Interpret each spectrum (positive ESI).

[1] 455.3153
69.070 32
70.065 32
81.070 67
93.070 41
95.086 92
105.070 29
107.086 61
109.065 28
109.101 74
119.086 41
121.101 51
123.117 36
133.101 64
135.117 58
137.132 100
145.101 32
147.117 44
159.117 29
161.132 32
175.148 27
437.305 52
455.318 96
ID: Precursor loses H2O to 437.305. Small ions: 161.132 C12H17+, 159.117 C12H15+, 147.117 C11H15+, 145.101 C11H13+, 137.132 C10H17+, 123.117 C9H15+, 119.086 C9H11+, 109.101 C8H13+, 109.065 C7H9O+, 107.086 C8H11+, 105.070 C8H9+, 95.086 C7H11+, 93.070 C7H9+, 81.070 C6H9+, 70.065 C4H8N+, 69.070 C5H9+. No confident formula. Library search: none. tR 275 s.

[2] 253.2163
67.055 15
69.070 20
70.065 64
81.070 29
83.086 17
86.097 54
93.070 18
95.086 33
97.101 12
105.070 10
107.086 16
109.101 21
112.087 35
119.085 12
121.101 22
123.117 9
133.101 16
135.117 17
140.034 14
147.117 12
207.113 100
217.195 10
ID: Small ions: 123.117 C9H15+, 109.101 C8H13+, 107.086 C8H11+, 97.101 C7H13+, 95.086 C7H11+, 93.070 C7H9+, 83.086 C6H11+, 81.070 C6H9+, 69.070 C5H9+, 67.055 C5H7+. No confident formula. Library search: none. tR 276 s.

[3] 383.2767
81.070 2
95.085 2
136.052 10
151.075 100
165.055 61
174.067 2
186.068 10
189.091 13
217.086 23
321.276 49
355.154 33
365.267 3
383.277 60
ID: Small ions: 151.075 C9H11O2+. Formula candidates: C20H40NaO5+ (score 0.14, explains 74%). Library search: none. tR 276 s.

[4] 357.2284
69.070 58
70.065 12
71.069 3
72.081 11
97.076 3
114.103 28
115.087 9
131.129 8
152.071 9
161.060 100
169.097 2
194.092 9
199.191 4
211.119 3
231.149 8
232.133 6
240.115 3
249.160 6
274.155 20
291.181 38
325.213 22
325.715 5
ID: Small ions: 152.071 C8H10NO2+, 131.129 C5H15N4+, 115.087 C5H11N2O+, 114.103 C5H12N3+, 72.081 C4H10N+, 70.065 C4H8N+, 69.070 C5H9+. Formula candidates: C20H29N4O2+ (score 0.49, explains 91%). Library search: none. tR 279 s.

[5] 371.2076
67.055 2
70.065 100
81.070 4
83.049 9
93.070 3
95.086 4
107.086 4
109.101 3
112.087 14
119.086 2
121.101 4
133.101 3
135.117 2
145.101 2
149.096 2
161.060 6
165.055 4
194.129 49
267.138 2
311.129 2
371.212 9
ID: Formula candidates: C20H27N4O3+ (score 0.61, explains 97%). The first would be C20H26N4O3 as [M+H]+. Assuming C20H27N4O3+: main product ions: 194.129 C10H16N3O+, 165.055 C9H9O3+, 161.060 C10H9O2+, 112.087 C5H10N3+, 83.049 C5H7O+, 70.065 C4H8N+. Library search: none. tR 279 s.

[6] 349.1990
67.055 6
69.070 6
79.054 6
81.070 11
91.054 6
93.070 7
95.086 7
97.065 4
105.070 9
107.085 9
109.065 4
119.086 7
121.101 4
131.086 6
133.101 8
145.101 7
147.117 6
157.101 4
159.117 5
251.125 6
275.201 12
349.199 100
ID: Ion C18H30NaO5+, likely [M+Na]+ of C18H30O5; structure open. tR 282 s.
Assigned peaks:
m/z 67.055 C5H7+
m/z 69.070 C5H9+
m/z 79.054 C6H7+
m/z 81.070 C6H9+
m/z 91.054 C7H7+
m/z 93.070 C7H9+
m/z 95.086 C7H11+
m/z 97.065 C6H9O+
m/z 105.070 C8H9+
m/z 107.085 C8H11+
m/z 109.065 C7H9O+
m/z 119.086 C9H11+
m/z 131.086 C10H11+
m/z 145.101 C11H13+
m/z 147.117 C11H15+
m/z 157.101 C12H13+
m/z 159.117 C12H15+
m/z 251.125 C12H20NaO4+ (loss of C6H10O)
m/z 275.201 C18H27O2+ (loss of H3NaO3)
m/z 349.199 C18H30NaO5+ precursor

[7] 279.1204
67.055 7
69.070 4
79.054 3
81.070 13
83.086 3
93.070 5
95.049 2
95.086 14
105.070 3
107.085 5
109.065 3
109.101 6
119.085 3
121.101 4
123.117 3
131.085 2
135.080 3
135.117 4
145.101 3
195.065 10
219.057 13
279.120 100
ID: Small ions: 135.080 C9H11O+, 123.117 C9H15+, 119.085 C9H11+, 109.101 C8H13+, 109.065 C7H9O+, 107.085 C8H11+, 105.070 C8H9+, 95.086 C7H11+, 95.049 C6H7O+, 93.070 C7H9+, 83.086 C6H11+, 81.070 C6H9+, 79.054 C6H7+, 69.070 C5H9+, 67.055 C5H7+. No confident formula. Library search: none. tR 286 s.

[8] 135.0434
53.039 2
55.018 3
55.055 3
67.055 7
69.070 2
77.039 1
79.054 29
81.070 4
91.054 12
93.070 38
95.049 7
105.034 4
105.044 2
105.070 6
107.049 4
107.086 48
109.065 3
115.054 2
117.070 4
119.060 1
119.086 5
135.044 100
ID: Precursor loses CO2 to 91.054. Small ions: 107.049 C7H7O+, 95.049 C6H7O+, 91.054 C7H7+, 79.054 C6H7+, 67.055 C5H7+, 55.055 C4H7+. No confident formula. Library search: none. tR 289 s.

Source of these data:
Source given for the study: environmental samples
Mass spectrometer: Q Exactive
Run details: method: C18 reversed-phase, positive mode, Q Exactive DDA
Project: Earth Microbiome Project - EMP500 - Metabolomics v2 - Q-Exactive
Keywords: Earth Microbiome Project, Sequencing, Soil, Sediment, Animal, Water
